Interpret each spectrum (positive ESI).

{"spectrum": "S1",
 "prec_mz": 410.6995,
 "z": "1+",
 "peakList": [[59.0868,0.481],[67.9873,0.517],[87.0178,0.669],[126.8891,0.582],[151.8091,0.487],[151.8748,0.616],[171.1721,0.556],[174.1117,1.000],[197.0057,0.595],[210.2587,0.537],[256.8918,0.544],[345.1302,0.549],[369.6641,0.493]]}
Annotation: Likely inorganic or metal-containing ion. This scan alone may not settle the call. (p = 0.78). tR 0.6 min.

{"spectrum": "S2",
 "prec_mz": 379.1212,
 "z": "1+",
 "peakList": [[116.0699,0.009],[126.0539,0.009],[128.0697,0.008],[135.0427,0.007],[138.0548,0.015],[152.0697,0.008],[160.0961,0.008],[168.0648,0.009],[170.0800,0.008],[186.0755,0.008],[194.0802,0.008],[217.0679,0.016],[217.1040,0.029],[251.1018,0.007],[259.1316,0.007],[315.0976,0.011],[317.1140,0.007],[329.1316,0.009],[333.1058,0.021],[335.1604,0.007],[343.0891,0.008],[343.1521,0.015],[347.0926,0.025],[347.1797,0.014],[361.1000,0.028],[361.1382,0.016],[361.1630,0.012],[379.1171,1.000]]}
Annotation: Likely metal adduct ion. (p = 0.54). tR 0.6 min.

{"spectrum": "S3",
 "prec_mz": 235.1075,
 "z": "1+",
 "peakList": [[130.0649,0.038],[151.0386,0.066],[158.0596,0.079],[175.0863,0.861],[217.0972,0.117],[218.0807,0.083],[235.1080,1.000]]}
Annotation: Likely formula C12H14N2O3 ([M+H]+, ion C12H15N2O3+). (p = 0.89). tR 2.4 min.
Possible structures for C12H14N2O3 [M+H]+ (probability): COC(=O)C(N)CC1C(=O)Nc2ccccc21 (in silico), p=15%; COC(=O)CC1c2ccccc2NC(=O)C1N, p=5%; COC(=O)C1CC2c3ccccc3NOC2N1, p=5%; COC(=O)C1CC2(O)c3ccccc3NC2N1, p=5%; other, p=70%
Peaks: 130.0649: C9H8N+ (C3H7NO3 lost); 151.0386: C8H7O3+ (C4H8N2 lost); 158.0596: C10H8NO+ (C2H7NO2 lost); 175.0863: C10H11N2O+ (C2H4O2 lost); 217.0972: C12H13N2O2+ (H2O lost); 218.0807: C12H12NO3+ (NH3 lost); 235.1080: C12H15N2O3+ (precursor)

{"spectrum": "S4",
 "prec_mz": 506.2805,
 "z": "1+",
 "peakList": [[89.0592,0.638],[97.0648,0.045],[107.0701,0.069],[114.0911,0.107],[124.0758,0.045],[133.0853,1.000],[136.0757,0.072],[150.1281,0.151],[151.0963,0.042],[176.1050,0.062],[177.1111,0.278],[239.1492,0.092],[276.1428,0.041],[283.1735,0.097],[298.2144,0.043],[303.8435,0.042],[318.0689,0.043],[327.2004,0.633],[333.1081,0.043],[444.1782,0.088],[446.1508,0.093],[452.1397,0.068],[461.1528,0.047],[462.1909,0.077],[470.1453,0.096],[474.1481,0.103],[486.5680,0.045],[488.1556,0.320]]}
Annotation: Likely formula C20H40O13 ([M+NH4]+, ion C20H44NO13+). Class: Organooxygen compounds. (p = 0.90). tR 2.8 min.
Possible structures for C20H40O13 [M+NH4]+ (probability): OCCOCCOCCOCCOCCOCCOCCOC1OC(CO)C(O)C(O)C1O (in silico), p=20%; other, p=80%
Peaks: 89.0592: C4H9O2+; 97.0648: C6H9O+; 107.0701: C4H11O3+; 133.0853: C6H13O3+; 150.1281: C10H16N+; 151.0963: C6H15O4+; 177.1111: C8H17O4+; 276.1428: C12H22NO6+; 283.1735: C12H27O7+; 327.2004: C14H31O8+ (C6H13NO5 lost)

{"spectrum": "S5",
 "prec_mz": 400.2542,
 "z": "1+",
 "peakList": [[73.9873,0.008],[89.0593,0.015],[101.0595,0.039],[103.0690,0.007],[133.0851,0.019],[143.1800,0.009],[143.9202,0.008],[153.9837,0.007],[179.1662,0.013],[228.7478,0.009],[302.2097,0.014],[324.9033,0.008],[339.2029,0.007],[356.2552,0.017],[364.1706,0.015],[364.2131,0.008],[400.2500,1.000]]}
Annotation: Low-mass fragments fit 133.0851 C6H13O3+, 101.0595 C5H9O2+, 89.0593 C4H9O2+. tR 4.5 min.

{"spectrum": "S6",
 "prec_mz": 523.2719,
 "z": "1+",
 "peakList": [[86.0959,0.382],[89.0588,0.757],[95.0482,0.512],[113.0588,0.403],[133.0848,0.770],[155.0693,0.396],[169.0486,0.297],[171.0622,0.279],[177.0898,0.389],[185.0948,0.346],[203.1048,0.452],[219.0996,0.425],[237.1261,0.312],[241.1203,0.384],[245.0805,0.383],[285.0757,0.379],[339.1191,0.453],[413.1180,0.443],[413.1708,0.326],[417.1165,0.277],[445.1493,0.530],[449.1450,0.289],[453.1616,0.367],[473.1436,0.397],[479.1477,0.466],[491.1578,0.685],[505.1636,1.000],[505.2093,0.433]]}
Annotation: Low-mass fragments fit 155.0693 C8H11O3+, 86.0959 C5H12N+. tR 4.6 min.

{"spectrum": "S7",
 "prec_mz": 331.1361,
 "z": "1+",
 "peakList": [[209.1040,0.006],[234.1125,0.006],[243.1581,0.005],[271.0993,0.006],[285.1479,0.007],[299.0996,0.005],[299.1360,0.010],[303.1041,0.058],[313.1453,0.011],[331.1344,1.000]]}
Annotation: Losses from the precursor: C2H4 to 303.1041. Tentative formulas, best first: C19H23O3S+ (score 0.22, explains 36%). tR 4.8 min.

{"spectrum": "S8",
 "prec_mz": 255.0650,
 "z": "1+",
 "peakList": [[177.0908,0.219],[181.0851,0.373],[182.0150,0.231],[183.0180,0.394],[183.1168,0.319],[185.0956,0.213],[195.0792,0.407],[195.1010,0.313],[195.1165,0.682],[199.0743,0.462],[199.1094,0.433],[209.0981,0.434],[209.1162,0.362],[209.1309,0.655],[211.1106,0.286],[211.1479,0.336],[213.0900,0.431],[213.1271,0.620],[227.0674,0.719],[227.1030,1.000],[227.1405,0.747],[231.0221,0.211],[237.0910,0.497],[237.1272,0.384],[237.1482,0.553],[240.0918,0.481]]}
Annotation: Probably not a sample metabolite as such: calcium adduct ion, CaC9H15N2O4+. (p = 0.50). tR 5.2 min.

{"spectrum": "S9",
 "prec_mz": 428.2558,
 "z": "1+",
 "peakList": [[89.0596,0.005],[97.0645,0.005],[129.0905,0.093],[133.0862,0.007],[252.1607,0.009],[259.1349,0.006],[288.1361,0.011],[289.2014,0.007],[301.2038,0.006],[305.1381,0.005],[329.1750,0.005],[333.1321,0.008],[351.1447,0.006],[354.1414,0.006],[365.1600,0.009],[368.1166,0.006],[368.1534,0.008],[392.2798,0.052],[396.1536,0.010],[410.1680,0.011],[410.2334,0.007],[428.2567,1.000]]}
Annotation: Low-mass fragments fit 129.0905 C7H13O2+, 97.0645 C6H9O+, 89.0596 C4H9O2+. tR 6.0 min.

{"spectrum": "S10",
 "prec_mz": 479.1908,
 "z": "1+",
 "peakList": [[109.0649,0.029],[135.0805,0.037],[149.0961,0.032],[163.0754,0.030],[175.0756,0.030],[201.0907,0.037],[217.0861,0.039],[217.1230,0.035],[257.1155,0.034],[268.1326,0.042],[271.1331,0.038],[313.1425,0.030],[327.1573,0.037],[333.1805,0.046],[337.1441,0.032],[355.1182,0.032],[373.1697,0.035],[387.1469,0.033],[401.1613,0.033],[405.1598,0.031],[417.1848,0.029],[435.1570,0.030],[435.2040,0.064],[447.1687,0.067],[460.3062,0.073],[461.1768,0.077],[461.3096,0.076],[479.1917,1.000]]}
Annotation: Tentative composition C24H31O10+. This spectrum alone may not be enough to confirm it. tR 6.1 min.

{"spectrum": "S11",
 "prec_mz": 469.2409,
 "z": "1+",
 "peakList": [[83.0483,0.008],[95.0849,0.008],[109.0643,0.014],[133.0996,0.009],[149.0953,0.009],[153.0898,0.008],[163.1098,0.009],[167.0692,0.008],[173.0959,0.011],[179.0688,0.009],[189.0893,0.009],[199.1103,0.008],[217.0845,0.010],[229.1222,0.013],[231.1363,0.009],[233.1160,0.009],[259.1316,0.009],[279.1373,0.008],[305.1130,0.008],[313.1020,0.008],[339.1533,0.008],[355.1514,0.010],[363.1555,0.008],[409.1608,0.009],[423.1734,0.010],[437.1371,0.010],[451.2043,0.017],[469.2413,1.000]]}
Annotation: Ion formula C22H38NaO9+; adduct and structure open. Class: Phenol ethers. Another ion of the same compound would help confirm this. (p = 0.95). tR 6.1 min.
Peaks: 83.0483: C5H7O+; 95.0849: C7H11+; 109.0643: C7H9O+; 149.0953: C10H13O+; 153.0898: C9H13O2+; 167.0692: C9H11O3+; 173.0959: C12H13O+; 179.0688: C10H11O3+; 189.0893: C12H13O2+; 199.1103: C14H15O+; 217.0845: C13H13O3+; 229.1222: C15H17O2+; 231.1363: C15H19O2+; 233.1160: C14H17O3+; 469.2413: C22H38NaO9+ (precursor)

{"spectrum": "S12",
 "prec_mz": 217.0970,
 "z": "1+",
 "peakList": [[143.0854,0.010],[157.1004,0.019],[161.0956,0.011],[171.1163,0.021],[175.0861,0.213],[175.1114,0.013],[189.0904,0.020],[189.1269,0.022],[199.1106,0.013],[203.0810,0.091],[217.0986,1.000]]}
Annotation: Losses from the precursor: C2H2O to 175.0861. Tentative formulas, best first: C12H13N2O2+ (score 0.73, explains 61%). Top candidate: [M+H]+ of C12H12N2O2. If C12H13N2O2+: fragments: 203.0810 C11H11N2O2+, 175.0861 C10H11N2O+, 161.0956 C11H13O+, 143.0854 C11H11+. tR 6.6 min.

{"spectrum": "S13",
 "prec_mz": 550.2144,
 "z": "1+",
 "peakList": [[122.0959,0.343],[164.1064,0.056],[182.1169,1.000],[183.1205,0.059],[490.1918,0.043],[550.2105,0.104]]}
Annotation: Low-mass fragments fit 164.1064 C10H14NO+, 122.0959 C8H12N+. tR 6.8 min.

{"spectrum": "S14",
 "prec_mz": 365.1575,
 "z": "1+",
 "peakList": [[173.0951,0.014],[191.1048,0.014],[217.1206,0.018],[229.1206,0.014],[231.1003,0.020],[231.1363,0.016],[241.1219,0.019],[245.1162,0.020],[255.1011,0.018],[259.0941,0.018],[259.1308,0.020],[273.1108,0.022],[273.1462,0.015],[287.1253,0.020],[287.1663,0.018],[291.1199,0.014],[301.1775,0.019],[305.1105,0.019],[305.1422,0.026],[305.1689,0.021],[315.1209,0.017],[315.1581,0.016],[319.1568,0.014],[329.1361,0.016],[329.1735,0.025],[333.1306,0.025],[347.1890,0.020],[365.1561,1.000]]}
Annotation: Probably not a sample metabolite as such: calcium adduct ion, CaC17H29N2O2S+. (p = 0.66). tR 6.9 min.

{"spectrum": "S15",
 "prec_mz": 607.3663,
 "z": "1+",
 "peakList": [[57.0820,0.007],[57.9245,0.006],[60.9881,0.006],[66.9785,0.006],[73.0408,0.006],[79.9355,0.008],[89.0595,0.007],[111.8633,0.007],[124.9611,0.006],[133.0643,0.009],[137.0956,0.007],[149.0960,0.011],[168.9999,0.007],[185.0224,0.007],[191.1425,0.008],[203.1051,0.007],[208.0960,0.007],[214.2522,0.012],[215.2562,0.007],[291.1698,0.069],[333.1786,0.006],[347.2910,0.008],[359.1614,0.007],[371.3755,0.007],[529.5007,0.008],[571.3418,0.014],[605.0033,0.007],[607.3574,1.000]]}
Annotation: Low-mass fragments fit 149.0960 C10H13O+, 137.0956 C9H13O+, 89.0595 C4H9O2+. tR 8.3 min.

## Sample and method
Source given for the study: environmental samples
Instrument: LTQ Orbitrap Elite
Study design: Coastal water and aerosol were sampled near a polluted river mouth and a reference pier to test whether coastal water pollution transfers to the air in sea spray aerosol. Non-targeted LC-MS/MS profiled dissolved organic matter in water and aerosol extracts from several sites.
Sample: method: LC-MS/MS positive mode, LTQ Orbitrap Elite; material: seawater or river water; extract: PPL solid-phase extraction; setting: surf zone; latitude and longitude as deposited: 32.54 N, 117.13 W; site: Border Field
Data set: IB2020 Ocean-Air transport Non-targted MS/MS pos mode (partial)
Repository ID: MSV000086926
